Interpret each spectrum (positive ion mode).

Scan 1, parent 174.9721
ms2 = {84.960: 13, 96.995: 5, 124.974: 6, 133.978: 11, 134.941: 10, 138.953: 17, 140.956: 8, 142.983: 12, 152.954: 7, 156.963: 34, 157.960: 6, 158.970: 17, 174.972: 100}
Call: Reads as inorganic or metal-containing ion. Estimated probability 0.80. Retention time: 124 s.

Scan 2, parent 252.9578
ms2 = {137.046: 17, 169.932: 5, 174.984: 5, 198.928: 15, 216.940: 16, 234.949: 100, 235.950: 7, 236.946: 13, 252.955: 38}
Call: Reads as inorganic or metal-containing ion. Estimated probability 0.80. Retention time: 143 s.

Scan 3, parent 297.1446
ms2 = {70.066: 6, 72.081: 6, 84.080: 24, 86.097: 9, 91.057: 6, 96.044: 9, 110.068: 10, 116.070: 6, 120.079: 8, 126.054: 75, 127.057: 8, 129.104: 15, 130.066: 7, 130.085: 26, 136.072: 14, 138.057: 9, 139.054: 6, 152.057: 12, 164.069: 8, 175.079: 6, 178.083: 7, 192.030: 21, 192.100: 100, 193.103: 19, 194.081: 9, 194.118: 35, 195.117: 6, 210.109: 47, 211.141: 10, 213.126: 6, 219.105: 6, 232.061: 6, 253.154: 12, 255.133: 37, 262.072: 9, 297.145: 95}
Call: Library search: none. Formula: undetermined. Neutral losses: C2H2O to 255.133, CO2 to 253.154. Fragments with one fitting formula: 116.070 C5H10NO2+, 96.044 C5H6NO+, 84.080 C5H10N+, 72.081 C4H10N+. Commonly read as 84.080 (lysine or pipecolate immonium), though other structures fit. Retention time: 188 s.

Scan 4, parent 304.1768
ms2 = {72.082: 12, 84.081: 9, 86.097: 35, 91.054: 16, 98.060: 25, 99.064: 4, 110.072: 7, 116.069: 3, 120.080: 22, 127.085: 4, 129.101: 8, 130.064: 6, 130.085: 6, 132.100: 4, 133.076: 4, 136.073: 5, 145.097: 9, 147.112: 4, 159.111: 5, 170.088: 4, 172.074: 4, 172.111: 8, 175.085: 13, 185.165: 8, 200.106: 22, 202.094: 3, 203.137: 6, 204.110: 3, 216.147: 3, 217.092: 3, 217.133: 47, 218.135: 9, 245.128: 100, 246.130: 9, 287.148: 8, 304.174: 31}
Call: [M+H]+ of C15H21N5O2; probably N=C(N)NCCCC1NC(=O)C(Cc2ccccc2)NC1=O or a near isomer. Class: Carboxylic acids and derivatives. Estimated probability 0.73. Retention time: 194 s.
Peak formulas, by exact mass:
- 304.174 precursor
- 287.148 C15H19N4O2+ (NH3 lost)
- 245.128 C14H17N2O2+ (CH5N3 lost)
- 217.133 C13H17N2O+ (C2H5N3O lost)
- 200.106 C13H14NO+
- 175.085 C10H11N2O+
- 172.111 C12H14N+
- 159.111 C7H15N2O2+
- 147.112 C6H15N2O2+
- 145.097 C6H13N2O2+
- 130.085 C6H12NO2+
- 130.064 C9H8N+
- 129.101 C6H13N2O+
- 127.085 C6H11N2O+
- 120.080 C8H10N+
- 98.060 C5H8NO+
- 91.054 C7H7+
- 86.097 C5H12N+
- 84.081 C5H10N+
Possible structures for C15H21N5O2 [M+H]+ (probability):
- N=C(N)NCCCC1NC(=O)C(Cc2ccccc2)NC1=O: 0.73
- something else: 0.27

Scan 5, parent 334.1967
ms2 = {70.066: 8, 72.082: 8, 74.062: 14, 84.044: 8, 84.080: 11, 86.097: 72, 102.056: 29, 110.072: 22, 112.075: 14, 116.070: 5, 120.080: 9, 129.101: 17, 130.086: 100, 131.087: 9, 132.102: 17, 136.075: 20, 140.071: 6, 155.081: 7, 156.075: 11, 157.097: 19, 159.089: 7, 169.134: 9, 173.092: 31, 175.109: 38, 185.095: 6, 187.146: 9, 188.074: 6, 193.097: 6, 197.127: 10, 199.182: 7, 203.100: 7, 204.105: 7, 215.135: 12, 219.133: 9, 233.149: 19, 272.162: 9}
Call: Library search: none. Formula: undetermined. Fragments with one fitting formula: 169.134 C9H17N2O+, 157.097 C7H13N2O2+, 156.075 C6H10N3O2+, 136.075 C8H10NO+, 132.102 C6H14NO2+, 130.086 C6H12NO2+, 120.080 C8H10N+, 116.070 C5H10NO2+, 84.080 C5H10N+, 84.044 C4H6NO+. Commonly read as 136.075 (tyrosine immonium), though other structures fit. Retention time: 197 s.

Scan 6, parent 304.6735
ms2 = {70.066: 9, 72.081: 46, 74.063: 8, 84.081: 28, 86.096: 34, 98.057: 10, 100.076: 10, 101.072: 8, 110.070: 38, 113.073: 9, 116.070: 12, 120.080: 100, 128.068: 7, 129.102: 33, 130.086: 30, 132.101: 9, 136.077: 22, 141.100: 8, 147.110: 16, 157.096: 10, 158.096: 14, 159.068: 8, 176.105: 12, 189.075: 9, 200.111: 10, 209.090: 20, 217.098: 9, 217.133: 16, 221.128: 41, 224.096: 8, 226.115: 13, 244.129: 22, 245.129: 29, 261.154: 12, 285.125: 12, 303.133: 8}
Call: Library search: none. Formula: undetermined. Fragments with one fitting formula: 86.096 C5H12N+, 84.081 C5H10N+, 72.081 C4H10N+, 70.066 C4H8N+. Commonly read as 86.096 (leucine or isoleucine immonium), 84.081 (lysine or pipecolate immonium), though other structures fit. Retention time: 199 s.

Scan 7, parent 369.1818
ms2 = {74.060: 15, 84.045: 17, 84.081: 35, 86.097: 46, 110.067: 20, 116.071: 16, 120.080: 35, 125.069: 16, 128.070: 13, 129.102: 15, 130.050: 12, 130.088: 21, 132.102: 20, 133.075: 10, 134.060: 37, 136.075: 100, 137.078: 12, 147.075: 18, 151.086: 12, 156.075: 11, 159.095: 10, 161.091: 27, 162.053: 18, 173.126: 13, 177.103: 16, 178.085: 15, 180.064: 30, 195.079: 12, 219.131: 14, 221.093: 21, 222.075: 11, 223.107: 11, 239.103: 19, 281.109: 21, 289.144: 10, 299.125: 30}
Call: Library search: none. Formula: undetermined. Fragments with one fitting formula: 161.091 C6H13N2O3+, 147.075 C5H11N2O3+, 136.075 C8H10NO+, 133.075 C8H9N2+, 132.102 C6H14NO2+, 129.102 C6H13N2O+, 128.070 C6H10NO2+, 120.080 C8H10N+, 84.081 C5H10N+, 74.060 C3H8NO+. Commonly read as 136.075 (tyrosine immonium), 120.080 (phenylalanine immonium), 84.081 (lysine or pipecolate immonium), though other structures fit. Retention time: 202 s.

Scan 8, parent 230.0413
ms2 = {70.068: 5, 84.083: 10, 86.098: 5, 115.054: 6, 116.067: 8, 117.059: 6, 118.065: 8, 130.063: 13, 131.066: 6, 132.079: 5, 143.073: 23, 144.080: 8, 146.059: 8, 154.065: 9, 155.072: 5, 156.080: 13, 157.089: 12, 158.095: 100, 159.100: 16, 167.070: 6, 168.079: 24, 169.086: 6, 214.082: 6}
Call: Composition C10H9NNaO4+; not identified further. This ion alone may not settle the call. Much of the strong signal is not assigned to this ion. Retention time: 208 s.

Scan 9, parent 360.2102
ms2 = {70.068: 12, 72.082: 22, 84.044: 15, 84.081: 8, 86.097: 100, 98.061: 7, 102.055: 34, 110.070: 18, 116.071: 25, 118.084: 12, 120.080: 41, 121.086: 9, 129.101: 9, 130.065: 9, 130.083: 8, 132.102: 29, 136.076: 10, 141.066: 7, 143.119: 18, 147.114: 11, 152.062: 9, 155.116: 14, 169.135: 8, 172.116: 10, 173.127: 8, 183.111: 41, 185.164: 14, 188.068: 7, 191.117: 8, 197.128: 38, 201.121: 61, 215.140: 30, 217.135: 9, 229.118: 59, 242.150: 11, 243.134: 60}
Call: [M+H]+ of C16H29N3O6; a weak lead is Ile-Glu-Val, CCC(C)C(N)C(=O)NC(CCC(=O)O)C(=O)NC(C(=O)O)C(C)C or something close to it. Estimated probability 0.52. Retention time: 219 s.
Peak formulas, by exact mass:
- 243.134 C11H19N2O4+
- 242.150 C11H20N3O3+
- 229.118 C10H17N2O4+
- 215.140 C13H17N3+•
- 197.128 C10H17N2O2+
- 191.117 C11H15N2O+
- 185.164 C10H21N2O+
- 183.111 C9H15N2O2+
- 173.127 C8H17N2O2+
- 155.116 C8H15N2O+
- 141.066 C6H9N2O2+
- 136.076 C8H10NO+
- 132.102 C6H14NO2+
- 130.065 C9H8N+
- 129.101 C6H13N2O+
- 120.080 C8H10N+
- 116.071 C5H10NO2+
- 110.070 C5H8N3+
- 102.055 C4H8NO2+
- 86.097 C5H12N+
- 84.081 C5H10N+
- 84.044 C4H6NO+
Possible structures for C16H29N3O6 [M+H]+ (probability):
- Ile-Glu-Val, CCC(C)C(N)C(=O)NC(CCC(=O)O)C(=O)NC(C(=O)O)C(C)C: 0.43
- Leu-Glu-Val, CC(C)CC(N)C(=O)NC(CCC(=O)O)C(=O)NC(C(=O)O)C(C)C: 0.09
- something else: 0.48

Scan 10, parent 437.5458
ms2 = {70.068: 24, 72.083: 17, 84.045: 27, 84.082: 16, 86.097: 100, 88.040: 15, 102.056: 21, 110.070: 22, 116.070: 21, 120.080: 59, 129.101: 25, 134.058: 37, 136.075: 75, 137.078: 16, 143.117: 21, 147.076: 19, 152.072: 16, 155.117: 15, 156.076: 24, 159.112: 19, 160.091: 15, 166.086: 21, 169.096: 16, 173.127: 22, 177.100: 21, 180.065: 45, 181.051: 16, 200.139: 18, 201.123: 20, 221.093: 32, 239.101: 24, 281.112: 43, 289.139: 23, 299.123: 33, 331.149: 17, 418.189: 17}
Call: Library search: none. Formula: undetermined. Fragments with one fitting formula: 156.076 C6H10N3O2+, 136.075 C8H10NO+, 120.080 C8H10N+, 116.070 C5H10NO2+, 110.070 C5H8N3+, 86.097 C5H12N+. Commonly read as 136.075 (tyrosine immonium), 120.080 (phenylalanine immonium), 110.070 (histidine immonium), though other structures fit. Retention time: 225 s.

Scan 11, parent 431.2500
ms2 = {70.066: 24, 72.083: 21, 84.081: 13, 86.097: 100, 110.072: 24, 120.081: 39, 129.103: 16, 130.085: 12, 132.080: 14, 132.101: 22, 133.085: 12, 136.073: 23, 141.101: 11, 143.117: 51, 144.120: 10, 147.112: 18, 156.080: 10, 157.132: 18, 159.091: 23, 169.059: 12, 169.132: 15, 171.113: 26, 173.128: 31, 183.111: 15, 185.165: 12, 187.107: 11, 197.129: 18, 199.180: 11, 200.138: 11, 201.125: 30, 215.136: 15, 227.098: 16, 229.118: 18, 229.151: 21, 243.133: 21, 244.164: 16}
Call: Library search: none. Formula: undetermined. Fragments with one fitting formula: 169.059 C7H9N2O3+, 159.091 C10H11N2+, 156.080 C11H10N+, 147.112 C6H15N2O2+, 132.080 C9H10N+, 120.081 C8H10N+. Commonly read as 159.091 (tryptophan immonium), 120.081 (phenylalanine immonium), though other structures fit. Retention time: 226 s.

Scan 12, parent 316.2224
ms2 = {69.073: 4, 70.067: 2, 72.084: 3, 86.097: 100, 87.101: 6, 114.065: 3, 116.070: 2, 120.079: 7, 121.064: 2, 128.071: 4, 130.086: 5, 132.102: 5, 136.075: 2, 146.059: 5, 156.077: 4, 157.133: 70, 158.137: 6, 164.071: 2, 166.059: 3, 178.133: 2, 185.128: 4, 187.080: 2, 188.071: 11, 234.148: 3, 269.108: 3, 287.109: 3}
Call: C15H30N3O4+; most likely C15H29N3O4 as [M+H]+. No structure assigned. Estimated probability 0.71. Retention time: 230 s.
Peak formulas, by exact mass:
- 157.133 C8H17N2O+
- 156.077 C6H10N3O2+
- 146.059 C9H8NO+
- 130.086 C6H12NO2+
- 86.097 C5H12N+

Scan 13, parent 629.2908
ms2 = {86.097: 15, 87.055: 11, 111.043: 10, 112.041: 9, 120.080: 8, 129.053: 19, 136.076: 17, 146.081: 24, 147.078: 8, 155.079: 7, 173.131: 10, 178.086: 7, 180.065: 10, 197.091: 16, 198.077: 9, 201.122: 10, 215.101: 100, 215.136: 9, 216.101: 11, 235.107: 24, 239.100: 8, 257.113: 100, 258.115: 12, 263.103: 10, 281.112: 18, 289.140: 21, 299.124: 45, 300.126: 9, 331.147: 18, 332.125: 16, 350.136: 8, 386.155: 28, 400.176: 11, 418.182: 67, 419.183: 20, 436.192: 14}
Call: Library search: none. Formula: undetermined. Fragments with one fitting formula: 146.081 C6H12NO3+, 136.076 C8H10NO+, 120.080 C8H10N+, 87.055 C3H7N2O+. Commonly read as 136.076 (tyrosine immonium), though other structures fit. Retention time: 232 s.

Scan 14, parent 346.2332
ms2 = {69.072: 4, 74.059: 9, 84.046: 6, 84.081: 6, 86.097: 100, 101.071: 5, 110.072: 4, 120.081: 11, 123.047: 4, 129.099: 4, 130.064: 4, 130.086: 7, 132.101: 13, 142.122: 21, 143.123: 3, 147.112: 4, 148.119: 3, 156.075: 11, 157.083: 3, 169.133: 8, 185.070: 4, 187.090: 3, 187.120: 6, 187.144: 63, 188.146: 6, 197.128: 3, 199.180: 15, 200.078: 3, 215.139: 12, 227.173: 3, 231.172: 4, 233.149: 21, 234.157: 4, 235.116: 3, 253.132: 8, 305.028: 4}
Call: [M+H]+ of C16H31N3O5; a weak lead is Thr-Leu-Ile, CCC(C)C(NC(=O)C(CC(C)C)NC(=O)C(N)C(C)O)C(=O)O or something close to it. Class: Polypeptides. Estimated probability 0.52. Retention time: 234 s.
Peak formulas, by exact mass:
- 233.149 C10H21N2O4+
- 215.139 C10H19N2O3+
- 199.180 C11H23N2O+
- 187.144 C9H19N2O2+
- 169.133 C9H17N2O+
- 142.122 C8H16NO+
- 132.101 C6H14NO2+
- 130.086 C6H12NO2+
- 120.081 C8H10N+
- 101.071 C4H9N2O+
- 86.097 C5H12N+
- 84.081 C5H10N+
- 74.059 C3H8NO+

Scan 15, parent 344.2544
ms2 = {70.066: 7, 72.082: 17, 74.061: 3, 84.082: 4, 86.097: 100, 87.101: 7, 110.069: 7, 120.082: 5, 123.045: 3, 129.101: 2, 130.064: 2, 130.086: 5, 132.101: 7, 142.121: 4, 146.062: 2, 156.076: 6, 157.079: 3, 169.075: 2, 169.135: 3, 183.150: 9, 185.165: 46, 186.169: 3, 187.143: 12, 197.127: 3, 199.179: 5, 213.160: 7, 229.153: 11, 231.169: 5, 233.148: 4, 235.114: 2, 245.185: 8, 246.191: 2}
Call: [M+H]+ of C17H33N3O4; a weak lead is Val-Leu-Ile, CCC(C)C(NC(=O)C(CC(C)C)NC(=O)C(N)C(C)C)C(=O)O or something close to it. Class: Polypeptides. Estimated probability 0.51. Retention time: 235 s.
Peak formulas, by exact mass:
- 245.185 C12H25N2O3+ (C5H9NO lost)
- 233.148 C10H21N2O4+
- 231.169 C11H23N2O3+
- 229.153 C11H21N2O3+
- 199.179 C11H23N2O+
- 187.143 C9H19N2O2+
- 185.165 C10H21N2O+
- 156.076 C6H10N3O2+
- 142.121 C8H16NO+
- 132.101 C6H14NO2+
- 130.086 C6H12NO2+
- 86.097 C5H12N+
Possible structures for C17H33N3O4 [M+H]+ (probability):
- Val-Ile-Ile, CCC(C)C(NC(=O)C(NC(=O)C(N)C(C)C)C(C)CC)C(=O)O: 0.06
- Val-Ile-Leu, CCC(C)C(NC(=O)C(N)C(C)C)C(=O)NC(CC(C)C)C(=O)O: 0.04
- Val-Leu-Ile, CCC(C)C(NC(=O)C(CC(C)C)NC(=O)C(N)C(C)C)C(=O)O: 0.03
- something else: 0.87

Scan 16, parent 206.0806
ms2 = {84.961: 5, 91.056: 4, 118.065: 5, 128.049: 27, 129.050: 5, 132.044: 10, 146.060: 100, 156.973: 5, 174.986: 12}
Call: Tentatively Methyl oxindole-3-acetate, COC(=O)CC1C(=O)Nc2ccccc21 (C11H11NO3, [M+H]+). Estimated probability 0.69. Retention time: 258 s.
Peak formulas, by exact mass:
- 146.060 C9H8NO+ (C2H4O2 lost)
- 132.044 C8H6NO+ (C3H6O2 lost)
- 128.049 C9H6N+ (C2H6O3 lost)
- 118.065 C8H8N+ (C3H4O3 lost)
Possible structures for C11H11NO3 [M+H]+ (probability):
- Methyl oxindole-3-acetate, COC(=O)CC1C(=O)Nc2ccccc21: 0.69
- 2-(4-oxo-2,3-dihydro-1H-quinolin-2-yl)acetic acid, O=C(O)CC1CC(=O)c2ccccc2N1: 0.04
- something else: 0.27

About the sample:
Organism or sample type: Mus musculus
MS platform: maXis
Preparation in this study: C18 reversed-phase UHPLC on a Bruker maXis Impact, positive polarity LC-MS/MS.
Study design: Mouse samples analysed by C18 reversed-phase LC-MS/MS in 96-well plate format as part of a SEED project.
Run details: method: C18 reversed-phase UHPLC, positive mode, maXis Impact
Project: SEED - select analysis files
Accession: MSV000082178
